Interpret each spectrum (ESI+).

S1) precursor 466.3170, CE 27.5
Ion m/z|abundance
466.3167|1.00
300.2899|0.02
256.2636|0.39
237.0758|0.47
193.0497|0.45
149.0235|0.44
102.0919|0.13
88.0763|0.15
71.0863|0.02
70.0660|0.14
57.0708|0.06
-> Tentative formulas, best first: C26H44NO6+ 0.81. If C26H44NO6+: fragments: 300.2899 C18H38NO2+, 256.2636 C16H34NO+, 237.0758 C12H13O5+, 193.0497 C10H9O4+, 149.0235 C8H5O3+, 102.0919 C5H12NO+, 88.0763 C4H10NO+, 71.0863 C5H11+, 70.0660 C4H8N+, 57.0708 C4H9+. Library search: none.

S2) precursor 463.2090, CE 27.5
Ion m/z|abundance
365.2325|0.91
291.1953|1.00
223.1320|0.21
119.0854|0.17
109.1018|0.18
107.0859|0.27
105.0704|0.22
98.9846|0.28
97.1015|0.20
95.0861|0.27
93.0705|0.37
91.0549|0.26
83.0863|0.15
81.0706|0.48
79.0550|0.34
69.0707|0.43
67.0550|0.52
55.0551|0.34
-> Neutral losses: H3PO4 to 365.2325. Small ions: 119.0854 C9H11+, 109.1018 C8H13+, 107.0859 C8H11+, 105.0704 C8H9+, 97.1015 C7H13+, 95.0861 C7H11+, 93.0705 C7H9+, 91.0549 C7H7+, 83.0863 C6H11+, 81.0706 C6H9+, 79.0550 C6H7+. No confident formula. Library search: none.

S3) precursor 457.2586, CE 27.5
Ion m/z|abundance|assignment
457.2579|0.27|precursor
331.2265|0.51|C21H31O3+
313.2159|0.05|C21H29O2+
177.0916|0.06|C11H13O2+
163.0754|0.39|C10H11O2+
153.0183|1.00|C7H5O4+
149.0598|0.34|C9H9O2+
139.0389|0.14|C7H7O3+
137.0596|0.05|C8H9O2+
127.0392|0.36|C6H7O3+
123.0443|0.66|C7H7O2+
121.1013|0.06|C9H13+
95.0861|0.06|C7H11+
93.0705|0.07|C7H9+
81.0704|0.09|C6H9+
79.0549|0.06|C6H7+
69.0706|0.06|C5H9+
67.0550|0.09|C5H7+
-> Likely formula C27H36O6 ([M+H]+, ion C27H37O6+). (p = 0.77).

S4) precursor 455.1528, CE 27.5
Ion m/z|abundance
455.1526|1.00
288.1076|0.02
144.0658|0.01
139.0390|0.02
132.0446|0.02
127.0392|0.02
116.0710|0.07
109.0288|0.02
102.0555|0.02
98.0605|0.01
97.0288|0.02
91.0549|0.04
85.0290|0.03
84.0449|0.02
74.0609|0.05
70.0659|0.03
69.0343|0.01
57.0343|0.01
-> Small ions: 144.0658 C6H10NO3+, 139.0390 C7H7O3+, 127.0392 C6H7O3+, 116.0710 C5H10NO2+, 109.0288 C6H5O2+, 102.0555 C4H8NO2+, 98.0605 C5H8NO+, 97.0288 C5H5O2+, 91.0549 C7H7+, 85.0290 C4H5O2+, 84.0449 C4H6NO+. No confident formula. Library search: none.

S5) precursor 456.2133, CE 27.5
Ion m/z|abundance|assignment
456.2124|0.11|precursor
439.1869|0.09|C24H27N2O6+ (NH3 lost)
428.2182|0.23|C23H30N3O5+ (CO lost)
411.1916|0.06|C23H27N2O5+ (CH3NO lost)
315.1339|1.00|C17H19N2O4+
298.1072|0.09|C17H16NO4+
269.1286|0.33|C16H17N2O2+
256.0976|0.07|C15H14NO3+
254.1177|0.21|C16H16NO2+
252.1018|0.14|C16H14NO2+
176.0708|0.05|C10H10NO2+
135.0681|0.09|
134.0602|0.17|C8H8NO+
119.0733|0.73|C8H9N+•
118.0654|0.06|C8H8N+
116.0711|0.04|C5H10NO2+
86.0971|0.13|C5H12N+
74.0608|0.08|C3H8NO+
-> Tentatively Renieramide, CC(C)CC1NC(=O)C(N)Cc2ccc(O)c(c2)Oc2ccc(cc2)CC(C(=O)O)NC1=O or a related isomer (C24H29N3O6, [M+H]+). Class: Carboxylic acids and derivatives. (p = 0.51).
Possible structures for C24H29N3O6 [M+H]+ (probability): Renieramide, CC(C)CC1NC(=O)C(N)Cc2ccc(O)c(c2)Oc2ccc(cc2)CC(C(=O)O)NC1=O, p=35%; CCC(C)C1NC(=O)C(N)Cc2ccc(O)c(c2)Oc2ccc(cc2)CC(C(=O)O)NC1=O (in silico), p=7%; not listed, p=58%

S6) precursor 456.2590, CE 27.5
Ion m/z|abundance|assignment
456.2624|0.31|precursor
391.0330|0.13|
291.1954|0.53|C18H27O3+
273.1847|0.18|C18H25O2+
189.1120|0.13|C9H17O4+
148.0604|0.20|C5H10NO4+
130.0501|0.61|C5H8NO3+
125.0963|0.16|C8H13O+
123.0808|0.12|C8H11O+
97.1018|0.19|C7H13+
93.0704|0.12|C7H9+
91.0550|0.11|C7H7+
84.0451|1.00|C4H6NO+
83.0862|0.12|C6H11+
81.0706|0.43|C6H9+
79.0550|0.19|C6H7+
67.0552|0.17|C5H7+
55.0551|0.18|C4H7+
-> Best ion formula, uncertain: C23H38NO8+. (p = 0.89).

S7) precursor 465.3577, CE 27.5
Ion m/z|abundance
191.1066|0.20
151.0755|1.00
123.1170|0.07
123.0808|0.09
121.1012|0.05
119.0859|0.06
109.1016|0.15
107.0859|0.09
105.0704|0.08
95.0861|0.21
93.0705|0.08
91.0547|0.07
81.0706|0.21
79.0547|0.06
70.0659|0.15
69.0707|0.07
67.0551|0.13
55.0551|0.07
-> Small ions: 123.1170 C9H15+, 123.0808 C8H11O+, 121.1012 C9H13+, 119.0859 C9H11+, 109.1016 C8H13+, 107.0859 C8H11+, 105.0704 C8H9+, 95.0861 C7H11+, 93.0705 C7H9+, 91.0547 C7H7+, 81.0706 C6H9+, 79.0547 C6H7+. No confident formula. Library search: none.

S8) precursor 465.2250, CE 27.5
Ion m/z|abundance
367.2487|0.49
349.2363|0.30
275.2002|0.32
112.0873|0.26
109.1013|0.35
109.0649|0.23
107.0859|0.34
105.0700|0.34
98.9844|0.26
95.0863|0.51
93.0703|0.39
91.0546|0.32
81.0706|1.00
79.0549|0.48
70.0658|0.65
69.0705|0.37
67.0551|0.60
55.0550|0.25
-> Neutral losses: H3PO4 to 367.2487. Small ions: 112.0873 C5H10N3+, 109.1013 C8H13+, 109.0649 C7H9O+, 107.0859 C8H11+, 105.0700 C8H9+, 95.0863 C7H11+, 93.0703 C7H9+, 91.0546 C7H7+, 81.0706 C6H9+, 79.0549 C6H7+, 70.0658 C4H8N+, 69.0705 C5H9+. No confident formula. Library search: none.

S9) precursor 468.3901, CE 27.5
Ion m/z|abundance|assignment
451.3619|0.14|
443.2282|0.07|
285.1006|0.07|
283.1744|0.08|
239.1489|0.24|C10H23O6+
221.1384|0.07|
213.2212|0.10|C14H29O+
177.1121|0.10|
133.0860|0.53|
109.1015|0.07|C8H13+
103.0759|0.06|C5H11O2+
99.1173|0.09|C7H15+
89.0604|0.58|
85.1018|0.64|C6H13+
71.0863|0.74|C5H11+
67.0551|0.15|C5H7+
59.0500|0.11|C3H7O+
57.0708|1.00|C4H9+
-> Tentatively Hexaethylene glycol monododecyl ether, CCCCCCCCCCCCOCCOCCOCCOCCOCCOCCO or a related isomer (C24H50O7, [M+NH4]+). Class: Organooxygen compounds. (p = 0.54).
Possible structures for C24H50O7 [M+NH4]+ (probability): Hexaethylene glycol monododecyl ether, CCCCCCCCCCCCOCCOCCOCCOCCOCCOCCO, p=54%; not listed, p=46%

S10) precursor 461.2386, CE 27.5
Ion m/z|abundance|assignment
281.1748|1.00|C16H25O4+
165.0914|0.14|C10H13O2+
147.1168|0.14|C11H15+
119.0858|0.21|C9H11+
117.0703|0.15|C9H9+
107.0859|0.14|C8H11+
105.0703|0.22|C8H9+
95.0861|0.23|C7H11+
95.0496|0.17|C6H7O+
93.0705|0.46|C7H9+
91.0547|0.26|C7H7+
88.0222|0.17|
81.0707|0.40|C6H9+
81.0343|0.15|C5H5O+
79.0550|0.40|C6H7+
69.0707|0.18|C5H9+
67.0551|0.32|C5H7+
55.0552|0.23|C4H7+
-> Likely formula C22H36O10 ([M+H]+, ion C22H37O10+). (p = 0.88).

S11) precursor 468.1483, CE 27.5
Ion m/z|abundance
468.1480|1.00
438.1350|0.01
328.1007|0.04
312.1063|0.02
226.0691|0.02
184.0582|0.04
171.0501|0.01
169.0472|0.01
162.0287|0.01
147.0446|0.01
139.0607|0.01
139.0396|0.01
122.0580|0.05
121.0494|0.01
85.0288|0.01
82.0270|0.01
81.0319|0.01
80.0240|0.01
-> Tentative formulas, best first: C19H27NNaO11+ 0.55. If right, neutral C19H27NO11, [M+Na]+. If C19H27NNaO11+: assigned ions: 328.1007 C12H19NNaO8+, 312.1063 C12H19NNaO7+, 226.0691 C8H13NNaO5+, 184.0582 C6H11NNaO4+, 171.0501 C4H11O7+, 169.0472 C6H10NaO4+, 147.0446 C9H7O2+, 139.0607 C4H11O5+, 139.0396 C7H7O3+, 122.0580 C5H9NNaO+, 121.0494 C4H9O4+, 85.0288 C4H5O2+, 82.0270 C2H5NNaO+, 81.0319 C3H6NaO+. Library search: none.

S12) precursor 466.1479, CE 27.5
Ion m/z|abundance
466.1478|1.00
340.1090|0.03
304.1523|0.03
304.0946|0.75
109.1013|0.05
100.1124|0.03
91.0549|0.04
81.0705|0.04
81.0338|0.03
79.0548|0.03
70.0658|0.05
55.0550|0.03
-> Neutral losses: C6H10O5 to 304.0946. Small ions: 109.1013 C8H13+, 91.0549 C7H7+, 70.0658 C4H8N+. Tentative formulas, best first: C23H25NNaO8+ 0.35. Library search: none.

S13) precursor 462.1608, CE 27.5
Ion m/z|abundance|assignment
283.1165|0.05|
283.0815|0.52|C13H15O7+
265.1074|0.19|C14H17O5+
187.0756|0.05|C12H11O2+
178.0496|0.08|C9H8NO3+
145.0495|0.07|C6H9O4+
139.0390|0.81|C7H7O3+
127.0392|1.00|C6H7O3+
125.0598|0.12|C7H9O2+
121.0287|0.66|C7H5O2+
109.0288|0.06|C6H5O2+
101.0603|0.05|C5H9O2+
99.0446|0.07|C5H7O2+
97.0289|0.12|C5H5O2+
86.0971|0.05|
85.0291|0.30|C4H5O2+
81.0343|0.09|C5H5O+
69.0343|0.89|C4H5O+
-> Likely formula C19H24O12 ([M+NH4]+, ion C19H28NO12+). (p = 0.82).

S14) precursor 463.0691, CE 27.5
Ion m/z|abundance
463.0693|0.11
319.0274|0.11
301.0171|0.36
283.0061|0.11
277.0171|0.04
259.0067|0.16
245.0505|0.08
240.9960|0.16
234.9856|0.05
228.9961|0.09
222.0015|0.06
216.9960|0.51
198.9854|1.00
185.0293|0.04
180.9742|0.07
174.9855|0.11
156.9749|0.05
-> Neutral losses: C6H10O5 to 301.0171, C6H12O6 to 283.0061. Tentative formulas, best first: C15H20NaO15+ 0.13. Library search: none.

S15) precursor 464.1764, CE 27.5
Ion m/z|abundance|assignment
464.1751|0.05|precursor
303.0506|0.18|
230.1474|0.05|
153.0548|0.63|C8H9O3+
145.0498|0.09|C6H9O4+
133.0498|1.00|C5H9O4+
127.0388|0.09|C6H7O3+
121.0288|0.39|C7H5O2+
115.0394|0.94|C5H7O3+
109.1015|0.06|C8H13+
97.0290|0.67|C5H5O2+
87.0448|0.52|C4H7O2+
85.0291|0.56|C4H5O2+
69.0343|0.68|C4H5O+
67.0550|0.07|C5H7+
61.0292|0.05|C2H5O2+
59.0499|0.05|C3H7O+
57.0344|0.18|C3H5O+
-> Tentatively Gaultherin, COC(=O)c1ccccc1OC1OC(COC2OCC(O)C(O)C2O)C(O)C(O)C1O or a related isomer (C19H26O12, [M+NH4]+). Class: Organooxygen compounds. (p = 0.62).
Possible structures for C19H26O12 [M+NH4]+ (probability): Gaultherin, COC(=O)c1ccccc1OC1OC(COC2OCC(O)C(O)C2O)C(O)C(O)C1O, p=62%; not listed, p=38%

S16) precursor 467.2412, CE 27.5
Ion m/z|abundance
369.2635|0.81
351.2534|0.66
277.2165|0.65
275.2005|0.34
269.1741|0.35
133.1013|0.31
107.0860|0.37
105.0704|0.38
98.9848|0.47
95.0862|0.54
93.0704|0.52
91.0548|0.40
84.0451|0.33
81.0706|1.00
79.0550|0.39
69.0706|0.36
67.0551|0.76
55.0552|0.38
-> Small ions: 133.1013 C10H13+, 107.0860 C8H11+, 105.0704 C8H9+, 95.0862 C7H11+, 93.0704 C7H9+, 91.0548 C7H7+, 84.0451 C4H6NO+, 81.0706 C6H9+, 79.0550 C6H7+, 69.0706 C5H9+. No confident formula. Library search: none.

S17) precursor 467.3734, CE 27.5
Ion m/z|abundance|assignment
467.3735|1.00|precursor
239.2375|0.06|C16H31O+
173.1175|0.20|C9H17O3+
123.1172|0.04|C9H15+
109.1016|0.63|C8H13+
95.0862|0.22|C7H11+
91.0547|0.06|C7H7+
85.1018|0.12|C6H13+
83.0864|0.12|C6H11+
81.0706|0.24|C6H9+
71.0864|0.17|C5H11+
70.9068|0.05|
69.0706|0.10|C5H9+
67.0551|0.89|C5H7+
59.0500|0.04|C3H7O+
57.0708|0.30|C4H9+
55.0551|0.10|C4H7+
-> Best ion formula, uncertain: C28H51O5+. (p = 0.81).

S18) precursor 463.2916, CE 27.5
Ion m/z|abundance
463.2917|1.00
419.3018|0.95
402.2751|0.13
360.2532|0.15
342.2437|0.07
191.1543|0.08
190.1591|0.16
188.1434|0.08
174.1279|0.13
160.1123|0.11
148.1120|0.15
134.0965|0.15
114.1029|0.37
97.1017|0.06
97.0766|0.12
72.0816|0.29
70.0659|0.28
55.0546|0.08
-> Neutral losses: CO2 to 419.3018. Small ions: 174.1279 C12H16N+, 160.1123 C11H14N+, 148.1120 C10H14N+, 134.0965 C9H12N+, 114.1029 C5H12N3+, 97.1017 C7H13+, 97.0766 C5H9N2+, 55.0546 C4H7+. No confident formula. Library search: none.

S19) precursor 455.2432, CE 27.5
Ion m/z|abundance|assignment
455.2423|0.32|precursor
329.2112|0.38|C21H29O3+
189.0917|0.10|C12H13O2+
177.0910|0.09|C11H13O2+
163.0755|0.59|C10H11O2+
161.0599|0.12|C10H9O2+
153.0184|1.00|C7H5O4+
149.0599|0.83|C9H9O2+
139.0388|0.16|C7H7O3+
127.0392|0.42|C6H7O3+
123.0443|0.50|C7H7O2+
121.0654|0.10|C8H9O+
95.0860|0.15|C7H11+
93.0704|0.13|C7H9+
91.0549|0.10|C7H7+
81.0706|0.20|C6H9+
68.9980|0.11|C3HO2+
67.0551|0.22|C5H7+
-> Best ion formula, uncertain: C27H35O6+. (p = 0.88).

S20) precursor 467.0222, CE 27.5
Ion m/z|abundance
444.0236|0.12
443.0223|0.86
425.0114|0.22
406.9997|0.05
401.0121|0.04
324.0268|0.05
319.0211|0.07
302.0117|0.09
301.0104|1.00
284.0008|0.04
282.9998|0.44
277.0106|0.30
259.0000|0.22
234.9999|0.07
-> Neutral losses: C2H2O to 425.0114. Tentative formulas, best first: C18H15N2O9S2+ 0.24. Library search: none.

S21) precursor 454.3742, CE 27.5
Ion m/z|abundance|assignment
437.3483|0.31|C23H49O7+ (NH3 lost)
283.1752|0.25|C12H27O7+
243.2342|0.08|
239.1484|0.07|
177.1124|0.23|C8H17O4+
133.0862|0.55|C6H13O3+
107.0704|0.05|C4H11O3+
99.1172|0.07|C7H15+
97.1018|0.05|C7H13+
95.0859|0.05|C7H11+
89.0603|1.00|C4H9O2+
85.1019|0.30|C6H13+
83.0862|0.08|C6H11+
73.0655|0.05|C4H9O+
71.0863|0.31|C5H11+
67.0547|0.04|C5H7+
57.0708|0.46|C4H9+
55.0551|0.07|C4H7+
-> Tentatively CCCCCCCCCCCOCCOCCOCCOCCOCCOCCO or a related isomer (C23H48O7, [M+NH4]+). Class: Organooxygen compounds. (p = 0.66).
Possible structures for C23H48O7 [M+NH4]+ (probability): CCCCCCCCCCCOCCOCCOCCOCCOCCOCCO, p=66%; not listed, p=34%

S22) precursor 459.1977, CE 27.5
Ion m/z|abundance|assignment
297.1445|1.00|C14H21N2O5+
279.1342|0.15|C14H19N2O4+
261.1235|0.04|C14H17N2O3+
243.1130|0.05|C14H15N2O2+
215.1180|0.05|C13H15N2O+
205.0971|0.07|C11H13N2O2+
175.0867|0.70|C10H11N2O+
163.0867|0.29|C9H11N2O+
147.0917|0.23|C9H11N2+
85.0291|0.05|C4H5O2+
81.0342|0.10|C5H5O+
69.0343|0.05|C4H5O+
-> Best ion formula, uncertain: C20H31N2O10+. (p = 0.55).

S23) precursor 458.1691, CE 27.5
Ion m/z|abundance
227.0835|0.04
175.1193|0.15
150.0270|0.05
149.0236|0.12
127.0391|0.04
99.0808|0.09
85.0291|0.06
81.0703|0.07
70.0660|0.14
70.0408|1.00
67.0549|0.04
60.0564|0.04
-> Small ions: 99.0808 C6H11O+, 85.0291 C4H5O2+, 81.0703 C6H9+. No confident formula. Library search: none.

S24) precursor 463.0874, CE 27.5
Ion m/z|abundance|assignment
317.0658|0.11|C16H13O7+
301.0707|0.77|C16H13O6+
287.0551|1.00|C15H11O6+
286.0473|0.36|C15H10O6+•
285.0395|0.09|C15H9O6+
258.0523|0.04|
153.0184|0.05|C7H5O4+
85.0291|0.13|C4H5O2+
-> Best ion formula, uncertain: C21H19O12+. This spectrum alone may not be enough to confirm it. (p = 0.74).
Possible structures for C21H18O12 [M+H]+ (probability): Kaempferol 3-glucuronide, O=C(O)C1OC(Oc2c(-c3ccc(O)cc3)oc3cc(O)cc(O)c3c2=O)C(O)C(O)C1O, p=12%; O=CC(O)C(O)C(O)C(O)C(=O)Oc1c(-c2ccc(O)cc2)oc2cc(O)cc(O)c2c1=O, p=4%; not listed, p=84%

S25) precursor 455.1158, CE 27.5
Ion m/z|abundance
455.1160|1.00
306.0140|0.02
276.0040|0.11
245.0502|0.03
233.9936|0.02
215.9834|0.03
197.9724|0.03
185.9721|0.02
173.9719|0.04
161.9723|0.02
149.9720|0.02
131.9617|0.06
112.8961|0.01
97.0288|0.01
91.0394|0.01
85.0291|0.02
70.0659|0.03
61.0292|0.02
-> Small ions: 97.0288 C5H5O2+, 91.0394 C3H7O3+, 85.0291 C4H5O2+. No confident formula. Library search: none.

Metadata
Organism listed for the study: Macadamia ternifolia
Mass spectrometer: Q Exactive
Dataset: Reference metabolome of Macadamia ternifolia, several tissues, redundant spectra removed
